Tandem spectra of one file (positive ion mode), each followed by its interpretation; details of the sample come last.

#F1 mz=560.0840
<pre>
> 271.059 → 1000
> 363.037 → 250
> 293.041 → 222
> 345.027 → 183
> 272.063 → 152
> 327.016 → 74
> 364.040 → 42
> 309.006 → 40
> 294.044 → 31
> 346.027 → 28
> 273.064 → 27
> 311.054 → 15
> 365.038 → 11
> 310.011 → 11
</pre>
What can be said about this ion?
Formula candidates: C28H18NO12+ (score 0.09, explains 96%). Elutes at 291 s.

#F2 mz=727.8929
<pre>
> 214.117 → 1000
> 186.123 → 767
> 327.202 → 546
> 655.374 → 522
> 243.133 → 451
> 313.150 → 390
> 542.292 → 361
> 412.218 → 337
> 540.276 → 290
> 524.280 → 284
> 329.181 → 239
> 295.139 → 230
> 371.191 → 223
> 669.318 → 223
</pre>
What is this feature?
Unassigned. Elutes at 252 s.

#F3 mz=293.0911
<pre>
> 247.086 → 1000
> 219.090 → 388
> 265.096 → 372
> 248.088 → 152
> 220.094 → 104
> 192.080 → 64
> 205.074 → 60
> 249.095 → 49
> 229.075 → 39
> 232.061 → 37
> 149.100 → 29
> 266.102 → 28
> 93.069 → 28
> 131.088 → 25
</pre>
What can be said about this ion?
Likely formula C17H12N2O3 ([M+H]+, ion C17H13N2O3+). Elutes at 319 s.

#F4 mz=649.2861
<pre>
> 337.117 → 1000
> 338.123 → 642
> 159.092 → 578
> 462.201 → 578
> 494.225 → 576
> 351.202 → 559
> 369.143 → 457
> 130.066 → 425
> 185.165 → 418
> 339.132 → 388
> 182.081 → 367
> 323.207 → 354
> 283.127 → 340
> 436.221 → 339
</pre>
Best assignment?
Low-mass fragments fit 159.092 C10H11N2+, 130.066 C9H8N+. Possible markers: 159.092 (tryptophan immonium), 130.066 (indole methylene). Elutes at 274 s.

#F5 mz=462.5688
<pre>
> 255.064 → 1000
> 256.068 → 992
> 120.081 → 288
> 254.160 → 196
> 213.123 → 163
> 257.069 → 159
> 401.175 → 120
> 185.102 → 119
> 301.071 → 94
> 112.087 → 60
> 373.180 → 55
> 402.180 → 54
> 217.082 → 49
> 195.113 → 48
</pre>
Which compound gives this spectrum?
Low-mass fragments fit 120.081 C8H10N+, 112.087 C5H10N3+. Possible markers: 120.081 (phenylalanine immonium). Elutes at 237 s.

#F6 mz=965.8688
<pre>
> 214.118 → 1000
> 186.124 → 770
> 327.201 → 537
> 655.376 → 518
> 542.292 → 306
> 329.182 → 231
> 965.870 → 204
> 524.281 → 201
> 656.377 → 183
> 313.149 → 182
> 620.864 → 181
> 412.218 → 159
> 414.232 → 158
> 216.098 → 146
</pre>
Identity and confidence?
Unknown. Elutes at 288 s.

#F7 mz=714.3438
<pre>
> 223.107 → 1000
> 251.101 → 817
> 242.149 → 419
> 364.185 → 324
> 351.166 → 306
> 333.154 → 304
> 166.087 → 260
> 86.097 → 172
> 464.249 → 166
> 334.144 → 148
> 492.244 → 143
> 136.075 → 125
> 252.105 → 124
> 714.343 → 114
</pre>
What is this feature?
Low-mass fragments fit 86.097 C5H12N+. Possible markers: 86.097 (leucine or isoleucine immonium). Elutes at 241 s.

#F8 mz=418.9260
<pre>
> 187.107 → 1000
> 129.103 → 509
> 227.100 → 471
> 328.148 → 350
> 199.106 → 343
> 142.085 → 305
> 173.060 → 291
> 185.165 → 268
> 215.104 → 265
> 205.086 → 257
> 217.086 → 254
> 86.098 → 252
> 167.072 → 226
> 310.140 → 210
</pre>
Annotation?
Low-mass fragments fit 167.072 C9H11O3+, 86.098 C5H12N+. Possible markers: 86.098 (leucine or isoleucine immonium). Elutes at 240 s.

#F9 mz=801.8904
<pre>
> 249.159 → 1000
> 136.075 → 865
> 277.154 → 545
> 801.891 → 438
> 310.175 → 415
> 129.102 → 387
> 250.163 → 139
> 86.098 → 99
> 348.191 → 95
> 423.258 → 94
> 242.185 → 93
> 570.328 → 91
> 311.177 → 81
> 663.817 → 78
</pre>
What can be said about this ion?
Low-mass fragments fit 86.098 C5H12N+. Elutes at 238 s.

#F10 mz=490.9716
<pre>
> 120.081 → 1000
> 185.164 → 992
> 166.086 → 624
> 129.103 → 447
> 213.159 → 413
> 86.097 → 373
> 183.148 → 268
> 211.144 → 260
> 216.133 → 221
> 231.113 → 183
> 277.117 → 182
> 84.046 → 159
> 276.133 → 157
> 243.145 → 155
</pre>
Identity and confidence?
Low-mass fragments fit 120.081 C8H10N+, 86.097 C5H12N+, 84.046 C4H6NO+. Possible markers: 120.081 (phenylalanine immonium), 86.097 (leucine or isoleucine immonium), 84.046 (glutamate or glutamine fragment). Elutes at 239 s.

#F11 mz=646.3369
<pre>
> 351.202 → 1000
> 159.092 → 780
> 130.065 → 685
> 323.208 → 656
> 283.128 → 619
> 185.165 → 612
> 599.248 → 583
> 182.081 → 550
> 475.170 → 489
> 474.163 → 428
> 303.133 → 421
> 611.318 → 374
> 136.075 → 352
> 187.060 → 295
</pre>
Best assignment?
Low-mass fragments fit 159.092 C10H11N2+, 130.065 C9H8N+. Possible markers: 159.092 (tryptophan immonium), 130.065 (indole methylene). Elutes at 273 s.

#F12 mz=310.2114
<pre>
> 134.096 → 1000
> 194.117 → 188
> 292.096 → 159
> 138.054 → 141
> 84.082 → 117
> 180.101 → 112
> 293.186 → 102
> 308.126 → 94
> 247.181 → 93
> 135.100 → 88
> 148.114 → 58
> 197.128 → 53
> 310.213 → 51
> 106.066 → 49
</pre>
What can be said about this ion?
Formula candidates: C16H28N3O3+ (score 0.93, explains 48%). The first would be C16H27N3O3 as [M+H]+. Under C16H28N3O3+: main product ions: 293.186 C16H25N2O3+, 247.181 C15H23N2O+, 197.128 C10H17N2O2+, 134.096 C9H12N+, 106.066 C7H8N+. Losses from the precursor: NH3 to 293.186. Elutes at 244 s.

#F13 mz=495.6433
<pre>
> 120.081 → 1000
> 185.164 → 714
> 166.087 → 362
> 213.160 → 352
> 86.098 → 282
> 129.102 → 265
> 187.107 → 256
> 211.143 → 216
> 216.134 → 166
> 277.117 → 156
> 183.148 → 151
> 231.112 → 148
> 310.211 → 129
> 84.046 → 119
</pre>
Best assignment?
Low-mass fragments fit 120.081 C8H10N+, 84.046 C4H6NO+. Possible markers: 120.081 (phenylalanine immonium). Elutes at 246 s.

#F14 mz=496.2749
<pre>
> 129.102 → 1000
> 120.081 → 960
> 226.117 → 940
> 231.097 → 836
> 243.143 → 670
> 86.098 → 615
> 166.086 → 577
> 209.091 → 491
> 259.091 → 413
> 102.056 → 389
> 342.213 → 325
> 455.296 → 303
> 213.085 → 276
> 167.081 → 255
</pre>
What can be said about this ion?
Best ion formula, uncertain: C22H42NO11+. A better scan would help confirm this. Elutes at 241 s.

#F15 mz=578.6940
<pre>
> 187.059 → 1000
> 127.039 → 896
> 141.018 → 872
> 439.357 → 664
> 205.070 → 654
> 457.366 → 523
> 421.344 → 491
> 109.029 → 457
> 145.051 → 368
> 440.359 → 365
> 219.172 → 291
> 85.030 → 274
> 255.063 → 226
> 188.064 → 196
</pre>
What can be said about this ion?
Not annotated. Elutes at 279 s.

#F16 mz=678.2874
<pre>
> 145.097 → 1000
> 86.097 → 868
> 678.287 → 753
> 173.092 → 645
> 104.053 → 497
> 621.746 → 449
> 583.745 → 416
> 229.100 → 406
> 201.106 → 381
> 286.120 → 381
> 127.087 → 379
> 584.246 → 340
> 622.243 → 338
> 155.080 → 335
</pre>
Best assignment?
Low-mass fragments fit 145.097 C6H13N2O2+, 86.097 C5H12N+. Possible markers: 86.097 (leucine or isoleucine immonium). Elutes at 257 s.

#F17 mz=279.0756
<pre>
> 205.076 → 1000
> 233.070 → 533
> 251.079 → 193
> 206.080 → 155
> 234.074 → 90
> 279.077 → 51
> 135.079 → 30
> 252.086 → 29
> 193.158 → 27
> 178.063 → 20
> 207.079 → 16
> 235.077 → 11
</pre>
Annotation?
Losses from the precursor: CH2O2 to 233.070, C2H2O3 to 205.076. Elutes at 308 s.

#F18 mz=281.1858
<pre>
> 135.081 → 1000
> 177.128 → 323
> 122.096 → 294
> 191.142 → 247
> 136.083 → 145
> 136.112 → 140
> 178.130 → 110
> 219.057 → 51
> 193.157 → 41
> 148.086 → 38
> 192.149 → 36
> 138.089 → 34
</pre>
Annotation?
Formula candidates: C15H25N2O3+ (score 0.50, explains 53%). Elutes at 331 s.

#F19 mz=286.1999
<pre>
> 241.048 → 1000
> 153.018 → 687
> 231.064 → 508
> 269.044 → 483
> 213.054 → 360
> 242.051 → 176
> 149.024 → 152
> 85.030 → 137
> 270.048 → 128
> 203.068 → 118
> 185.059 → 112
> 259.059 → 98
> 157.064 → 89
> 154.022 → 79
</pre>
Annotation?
Best ion formula, uncertain: C15H28NO4+. A better scan would help confirm this. Much of the strong signal is not assigned to this ion. Elutes at 265 s.

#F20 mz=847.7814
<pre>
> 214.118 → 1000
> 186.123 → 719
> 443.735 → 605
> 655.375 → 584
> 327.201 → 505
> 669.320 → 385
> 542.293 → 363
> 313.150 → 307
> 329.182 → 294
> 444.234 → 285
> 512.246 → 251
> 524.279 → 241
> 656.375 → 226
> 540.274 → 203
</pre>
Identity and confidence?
No confident match or formula. Elutes at 268 s.

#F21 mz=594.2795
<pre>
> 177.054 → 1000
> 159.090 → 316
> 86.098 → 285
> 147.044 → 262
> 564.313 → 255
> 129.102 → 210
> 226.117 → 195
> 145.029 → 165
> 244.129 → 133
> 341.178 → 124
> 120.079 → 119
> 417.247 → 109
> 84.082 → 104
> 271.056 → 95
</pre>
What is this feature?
Low-mass fragments fit 86.098 C5H12N+, 84.082 C5H10N+. Possible markers: 86.098 (leucine or isoleucine immonium). Elutes at 258 s.

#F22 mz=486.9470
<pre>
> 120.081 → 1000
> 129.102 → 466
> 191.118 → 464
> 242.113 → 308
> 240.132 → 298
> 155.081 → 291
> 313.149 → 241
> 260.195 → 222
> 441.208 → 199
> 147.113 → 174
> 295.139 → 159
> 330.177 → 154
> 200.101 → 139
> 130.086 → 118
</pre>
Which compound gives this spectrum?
Low-mass fragments fit 147.113 C6H15N2O2+, 120.081 C8H10N+. Possible markers: 120.081 (phenylalanine immonium). Elutes at 244 s.

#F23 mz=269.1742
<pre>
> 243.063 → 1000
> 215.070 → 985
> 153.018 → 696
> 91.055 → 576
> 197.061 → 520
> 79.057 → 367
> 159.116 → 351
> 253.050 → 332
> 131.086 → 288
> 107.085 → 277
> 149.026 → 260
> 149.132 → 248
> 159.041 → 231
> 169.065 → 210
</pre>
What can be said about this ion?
Best ion formula, uncertain: C15H25O4+. Much of the strong signal is not assigned to this ion. Elutes at 299 s.

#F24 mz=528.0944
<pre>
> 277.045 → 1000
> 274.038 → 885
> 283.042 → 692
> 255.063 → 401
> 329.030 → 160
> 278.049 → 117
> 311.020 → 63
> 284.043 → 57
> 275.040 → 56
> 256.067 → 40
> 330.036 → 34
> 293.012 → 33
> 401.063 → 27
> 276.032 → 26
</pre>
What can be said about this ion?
Formula candidates: C16H22N3O17+ (score 0.11, explains 98%). Elutes at 263 s.

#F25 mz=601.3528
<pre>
> 243.133 → 1000
> 215.138 → 938
> 246.143 → 382 <C19H18+•>
> 86.098 → 356 <C5H12N+>
> 229.118 → 343 <C10H17N2O4+>
> 228.134 → 321 <C10H18N3O3+>
> 212.090 → 188
> 200.138 → 174
> 471.242 → 158
> 197.127 → 158 <C8H15N5O+•>
> 356.217 → 158
> 359.228 → 136
> 244.136 → 112
> 225.122 → 106
</pre>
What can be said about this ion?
Best ion formula, uncertain: C27H49N6O9+. Confidence 0.56. Elutes at 250 s.

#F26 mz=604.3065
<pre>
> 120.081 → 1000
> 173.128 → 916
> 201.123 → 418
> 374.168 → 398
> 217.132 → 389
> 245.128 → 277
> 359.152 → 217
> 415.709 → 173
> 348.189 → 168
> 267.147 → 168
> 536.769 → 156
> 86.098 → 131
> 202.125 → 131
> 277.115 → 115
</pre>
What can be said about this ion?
Low-mass fragments fit 120.081 C8H10N+. Possible markers: 120.081 (phenylalanine immonium). Elutes at 280 s.

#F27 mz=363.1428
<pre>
> 181.086 → 1000 <C10H13O3+ (loss of C9H10O4)>
> 263.081 → 679
> 181.049 → 583
> 177.054 → 355 <C10H9O3+ (loss of C9H14O4)>
> 121.065 → 268 <C8H9O+>
> 149.060 → 173 <C9H9O2+>
> 182.054 → 102
> 271.061 → 93
> 166.060 → 84
> 182.090 → 78
> 153.053 → 62
> 264.083 → 55
> 167.070 → 54 <C9H11O3+ (loss of C10H12O4)>
> 281.093 → 50
</pre>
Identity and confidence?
Likely formula C19H22O7 ([M+H]+, ion C19H23O7+). A better scan would help confirm this. Confidence 0.73. Elutes at 290 s.
Possible structures for C19H22O7 [M+H]+ (probability): Ligstroside-aglycone, CC=C1C(O)OC=C(C(=O)OC)C1CC(=O)OCCc1ccc(O)cc1 (0.30); COC(=O)C1=COC(C)C(C=O)C1CC(=O)OCCc1ccc(O)cc1 (0.07); COC(=O)CC1C(C(=O)OCCc2ccc(O)cc2)=COC(C)C1C=O (0.03); other (0.60)

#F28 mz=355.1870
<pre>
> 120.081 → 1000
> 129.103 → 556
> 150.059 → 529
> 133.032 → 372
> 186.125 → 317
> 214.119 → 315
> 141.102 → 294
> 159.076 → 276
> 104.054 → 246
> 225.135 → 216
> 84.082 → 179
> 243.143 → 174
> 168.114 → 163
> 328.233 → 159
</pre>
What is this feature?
Low-mass fragments fit 120.081 C8H10N+. Possible markers: 120.081 (phenylalanine immonium). Elutes at 237 s.

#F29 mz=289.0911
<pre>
> 127.040 → 1000 <C6H7O3+ (loss of C6H10O5)>
> 109.029 → 191 <C6H5O2+ (loss of C6H12O6)>
> 81.035 → 107
> 287.056 → 97
> 128.042 → 93
> 133.102 → 58 <C10H13+ (loss of C2H4O8)>
> 99.044 → 57 <C5H7O2+ (loss of C7H10O6)>
> 244.044 → 50
> 103.038 → 47
> 145.048 → 47
> 169.050 → 44 <C8H9O4+ (loss of C4H8O4)>
> 216.009 → 40
> 121.066 → 37
> 174.070 → 37
</pre>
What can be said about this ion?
The ion is C12H17O8+. A better scan would help confirm this. Confidence 0.96. Elutes at 300 s.

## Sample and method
Source given for the study: food metagenome
MS platform: maXis
Study design: A broad survey of food and beverage samples (plant, animal, fungal, complex foods and drinks) profiled by untargeted LC-MS/MS after a standard ethanol extraction. The design is a reference catalogue of many food types rather than a controlled intervention.
Setting: solid material, frozen
Extract: ethanol-water (19:1)
Food category: food_source_plant
Method: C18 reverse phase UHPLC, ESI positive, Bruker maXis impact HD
Material: Tempeh_fermented_soybean_product
Title: GFOP - Food - Beverage - Data set 1
Keywords: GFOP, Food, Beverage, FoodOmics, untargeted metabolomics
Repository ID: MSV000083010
